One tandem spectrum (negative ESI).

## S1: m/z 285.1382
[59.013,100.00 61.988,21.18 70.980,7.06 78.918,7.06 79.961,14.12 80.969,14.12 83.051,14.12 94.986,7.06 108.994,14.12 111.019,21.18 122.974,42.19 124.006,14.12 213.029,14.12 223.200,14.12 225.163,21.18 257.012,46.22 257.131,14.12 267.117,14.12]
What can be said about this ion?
Fragments with one fitting formula: 111.019 C4H3N2O2-, 59.013 C2H3O2-. No formula scored well. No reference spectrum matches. It comes off at 91 s.

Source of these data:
Organism or sample type: Haliotis discus hannai
Acquired on: ABI Sciex 5600 TripleTOF
Preparation in this study: Hepatopancreas of three pooled abalones ground in liquid nitrogen, extracted with methanol:acetonitrile:water 2:2:1, dried and reconstituted; HILIC UHPLC (BEH Amide) on TripleTOF 6600, positive and negative mode.
Material: hepatopancreas
Treatment: 31 °C acute heat for 3 hours
Acclimation: 30 °C for 62 days
Method: negative ion mode, HILIC
Run details: chromatography: HILIC; Acquity UPLC BEH Amide (100 x 2.1mm, 1.7µm)
Study: Metabolomics Adaptation of Juvenile Pacific Abalone Haliotis discus hannai to Heat Stress
